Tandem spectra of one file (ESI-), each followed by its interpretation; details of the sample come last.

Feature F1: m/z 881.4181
strong (>30%): 485.327 [C30H45O5-] 88.988 [C2HO4-] 125.025 [C6H5O3-]
medium (5-30%): 791.423 [C42H63O14-] 99.045 [C5H7O2-] 486.330 792.424 250.942 101.024 [C4H5O3-] 148.910 61.988
weak (<5%): 305.087 647.377 71.014 527.340 423.326 432.795 770.419 143.035 228.985 70.039 221.846 257.741 107.938
Best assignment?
Best ion formula, uncertain: C44H65O18-. Estimated probability 0.81. Energy setting: 27.5.

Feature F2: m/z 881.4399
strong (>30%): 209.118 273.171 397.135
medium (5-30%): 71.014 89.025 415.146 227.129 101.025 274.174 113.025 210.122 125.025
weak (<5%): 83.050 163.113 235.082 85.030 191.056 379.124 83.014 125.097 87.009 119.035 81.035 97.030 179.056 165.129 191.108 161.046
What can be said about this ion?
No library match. Formula: undetermined. Low-mass fragments fit 125.025 C6H5O3-, 113.025 C5H5O3-, 101.025 C4H5O3-, 89.025 C3H5O3-, 71.014 C3H3O2-. Energy setting: 27.5.

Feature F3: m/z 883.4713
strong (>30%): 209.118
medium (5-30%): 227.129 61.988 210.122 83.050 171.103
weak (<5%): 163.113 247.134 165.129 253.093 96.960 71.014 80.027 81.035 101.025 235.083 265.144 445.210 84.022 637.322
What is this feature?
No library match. Formula: undetermined. Low-mass fragments fit 171.103 C9H15O3-, 83.050 C5H7O-. Energy setting: 27.5.

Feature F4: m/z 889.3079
strong (>30%): 134.038 [C8H6O2-•] 193.051 [C10H9O4-] 677.239 [C40H37O10-] 665.240 [C39H37O10-]
medium (5-30%): 178.027 [C9H6O4-•] 678.241 666.243 149.061 [C9H9O2-] 69.046 635.188 137.024 [C7H5O3-] 647.191 133.030 [C8H5O2-] 308.070 294.090 695.252 [C40H39O11-] 194.054
weak (<5%): 139.041 [C7H7O3-] 160.017 267.067 [C16H11O4-] 279.066 [C17H11O4-] 662.214 266.058 293.081 89.040 117.035 175.040 280.074
What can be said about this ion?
Best ion formula, uncertain: C50H49O15-. Estimated probability 0.60. Energy setting: 27.5.

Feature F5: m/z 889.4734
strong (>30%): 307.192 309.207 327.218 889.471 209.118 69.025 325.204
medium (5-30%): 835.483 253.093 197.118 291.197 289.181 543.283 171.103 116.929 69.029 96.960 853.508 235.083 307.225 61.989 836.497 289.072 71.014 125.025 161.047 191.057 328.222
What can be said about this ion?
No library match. Formula: undetermined. Low-mass fragments fit 171.103 C9H15O3-, 125.025 C6H5O3-, 71.014 C3H3O2-. Energy setting: 27.5.

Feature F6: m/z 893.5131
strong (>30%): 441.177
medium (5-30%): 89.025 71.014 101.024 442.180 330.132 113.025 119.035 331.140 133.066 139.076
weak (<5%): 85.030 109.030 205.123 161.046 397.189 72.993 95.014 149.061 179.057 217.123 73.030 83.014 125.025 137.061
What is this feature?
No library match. Formula: undetermined. Low-mass fragments fit 119.035 C4H7O4-, 113.025 C5H5O3-, 101.024 C4H5O3-, 89.025 C3H5O3-, 71.014 C3H3O2-. Energy setting: 27.5.

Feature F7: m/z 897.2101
strong (>30%): 463.088 [C21H19O12-] 300.028 [C15H8O7-•] 289.072 [C15H13O6-] 271.061 [C15H11O5-] 161.046 [C6H9O5-] 271.025 301.035 125.024 [C6H5O3-]
medium (5-30%): 433.114 [C21H21O10-] 255.030 99.045 [C5H7O2-] 464.093 151.004 253.051 [C15H9O4-] 109.030 [C6H5O2-] 243.030 [C13H7O5-] 137.024 [C7H5O3-] 203.071 [C12H11O3-] 145.030 [C9H5O2-] 245.082 [C14H13O4-] 101.024 [C4H5O3-] 290.075
weak (<5%): 123.045 [C7H7O2-] 159.045 [C10H7O2-] 151.040 [C8H7O3-] 178.999 272.065 205.052 [C11H9O4-]
Annotation?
Best ion formula, uncertain: C42H41O22-. Estimated probability 0.51. Energy setting: 27.5.

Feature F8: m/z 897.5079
strong (>30%): 71.014 [C3H3O2-] 255.233 [C16H31O2-] 171.103 [C9H15O3-]
medium (5-30%): 397.134 89.025 [C3H5O3-] 207.103 [C12H15O3-] 101.025 [C4H5O3-] 256.238 201.113 [C10H17O4-] 199.097 [C10H15O4-] 225.113 [C12H17O4-] 75.009 [C2H3O3-] 113.024 [C5H5O3-] 85.030 [C4H5O2-] 221.119 [C13H17O3-] 97.029 [C5H5O2-] 83.014 [C4H3O2-] 723.654 125.025 [C6H5O3-] 109.066 [C7H9O-] 119.035 [C4H7O4-]
weak (<5%): 620.495 403.335 263.077 [C10H15O8-] 116.928 181.123 170.873
Identity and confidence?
Likely formula C43H78O19 ([M-H]-, ion C43H77O19-). Estimated probability 0.78. Energy setting: 27.5.

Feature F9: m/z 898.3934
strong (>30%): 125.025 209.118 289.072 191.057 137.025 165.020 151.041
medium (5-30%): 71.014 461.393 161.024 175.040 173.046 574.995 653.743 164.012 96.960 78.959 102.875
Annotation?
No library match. Formula: undetermined. Low-mass fragments fit 173.046 C7H9O5-, 125.025 C6H5O3-, 71.014 C3H3O2-. Energy setting: 27.5.

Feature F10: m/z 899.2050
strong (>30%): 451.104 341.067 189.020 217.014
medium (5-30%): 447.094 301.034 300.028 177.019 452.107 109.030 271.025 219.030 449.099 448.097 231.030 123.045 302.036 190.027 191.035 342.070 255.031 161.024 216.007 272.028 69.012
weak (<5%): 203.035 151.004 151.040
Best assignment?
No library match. Formula: undetermined. Low-mass fragments fit 123.045 C7H7O2-, 109.030 C6H5O2-. Energy setting: 27.5.

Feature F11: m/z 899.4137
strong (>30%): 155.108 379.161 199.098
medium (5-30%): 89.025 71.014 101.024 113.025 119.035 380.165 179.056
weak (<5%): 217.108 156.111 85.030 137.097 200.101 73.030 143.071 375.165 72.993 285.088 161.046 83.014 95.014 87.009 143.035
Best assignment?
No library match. Formula: undetermined. Low-mass fragments fit 155.108 C9H15O2-, 119.035 C4H7O4-, 113.025 C5H5O3-, 101.024 C4H5O3-, 89.025 C3H5O3-, 71.014 C3H3O2-. Energy setting: 27.5.

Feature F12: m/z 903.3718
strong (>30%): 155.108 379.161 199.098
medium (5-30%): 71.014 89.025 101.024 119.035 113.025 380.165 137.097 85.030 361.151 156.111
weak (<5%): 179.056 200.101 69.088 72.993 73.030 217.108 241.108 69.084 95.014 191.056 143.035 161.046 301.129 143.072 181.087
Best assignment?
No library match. Formula: undetermined. Low-mass fragments fit 155.108 C9H15O2-, 137.097 C9H13O-, 119.035 C4H7O4-, 113.025 C5H5O3-, 101.024 C4H5O3-, 89.025 C3H5O3-, 85.030 C4H5O2-, 71.014 C3H3O2-. Energy setting: 27.5.

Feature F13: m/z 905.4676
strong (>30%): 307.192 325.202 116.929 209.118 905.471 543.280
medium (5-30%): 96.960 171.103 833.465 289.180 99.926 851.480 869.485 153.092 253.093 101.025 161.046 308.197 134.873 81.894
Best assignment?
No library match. Formula: undetermined. Low-mass fragments fit 171.103 C9H15O3-, 161.046 C6H9O5-, 153.092 C9H13O2-, 101.025 C4H5O3-. Energy setting: 27.5.

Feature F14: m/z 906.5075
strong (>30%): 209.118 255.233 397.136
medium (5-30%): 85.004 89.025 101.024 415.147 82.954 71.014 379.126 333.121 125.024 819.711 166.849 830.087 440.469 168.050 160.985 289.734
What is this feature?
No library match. Formula: undetermined. Low-mass fragments fit 101.024 C4H5O3-, 89.025 C3H5O3-, 71.014 C3H3O2-. Energy setting: 27.5.

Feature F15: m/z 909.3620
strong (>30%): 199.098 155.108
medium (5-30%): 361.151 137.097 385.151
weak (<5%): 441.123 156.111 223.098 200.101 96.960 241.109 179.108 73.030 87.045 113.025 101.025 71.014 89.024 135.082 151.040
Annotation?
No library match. Formula: undetermined. Low-mass fragments fit 155.108 C9H15O2-, 137.097 C9H13O-. Energy setting: 27.5.

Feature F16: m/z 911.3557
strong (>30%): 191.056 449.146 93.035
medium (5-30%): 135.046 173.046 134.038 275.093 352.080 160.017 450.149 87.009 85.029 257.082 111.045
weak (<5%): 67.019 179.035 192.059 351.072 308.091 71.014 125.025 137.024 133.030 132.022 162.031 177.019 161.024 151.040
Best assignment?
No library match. Formula: undetermined. Low-mass fragments fit 111.045 C6H7O2-, 93.035 C6H5O-, 87.009 C3H3O3-, 85.029 C4H5O2-. Energy setting: 27.5.

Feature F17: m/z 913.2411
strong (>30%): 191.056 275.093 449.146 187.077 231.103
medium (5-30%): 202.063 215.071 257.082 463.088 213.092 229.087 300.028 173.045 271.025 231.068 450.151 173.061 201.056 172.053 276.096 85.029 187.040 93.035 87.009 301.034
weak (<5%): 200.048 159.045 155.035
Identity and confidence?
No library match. Formula: undetermined. Low-mass fragments fit 93.035 C6H5O-, 87.009 C3H3O3-, 85.029 C4H5O2-. Energy setting: 27.5.

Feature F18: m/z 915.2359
strong (>30%): 125.025 [C6H5O3-] 163.040 [C9H7O3-] 407.077 [C22H15O8-] 289.072 [C15H13O6-] 425.089 [C22H17O9-] 119.050 [C8H7O-] 577.136 [C30H25O12-] 191.056 [C7H11O6-]
medium (5-30%): 161.025 [C9H5O3-] 337.093 [C16H17O8-] 137.025 [C7H5O3-] 451.103 [C24H19O9-] 109.030 [C6H5O2-] 245.082 [C14H13O4-] 123.045 [C7H7O2-] 287.056 [C15H11O6-] 203.071 [C12H11O3-] 151.040 [C8H7O3-] 175.040 [C10H7O3-] 299.056 [C16H11O6-] 578.138 256.037 408.081 177.019 [C9H5O4-] 205.050 255.030 187.040 [C11H7O3-] 426.091
Identity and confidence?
Likely formula C46H44O20 ([M-H]-, ion C46H43O20-). Estimated probability 0.76. Energy setting: 27.5.

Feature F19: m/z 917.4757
strong (>30%): 209.118 [C12H17O3-] 309.207 [C18H29O4-] 197.118 [C11H17O3-] 397.135 [C15H25O12-]
medium (5-30%): 71.014 [C3H3O2-] 89.025 [C3H5O3-] 415.146 [C15H27O13-] 291.197 [C18H27O3-] 101.025 [C4H5O3-] 227.129 [C12H19O4-] 111.082 [C7H11O-] 113.025 [C5H5O3-] 125.025 [C6H5O3-] 211.134 [C12H19O3-] 310.211 210.122 163.113 [C11H15O-] 83.050 [C5H7O-]
weak (<5%): 85.030 [C4H5O2-] 235.082 [C9H15O7-] 119.035 179.056 97.030 87.009 293.212 161.047 165.129 73.030
What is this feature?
Best ion formula, uncertain: C45H73O19-. Estimated probability 0.63. Energy setting: 27.5.

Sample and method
Species named by the depositors: Schisandra chinensis
Acquired on: Q Exactive
Study: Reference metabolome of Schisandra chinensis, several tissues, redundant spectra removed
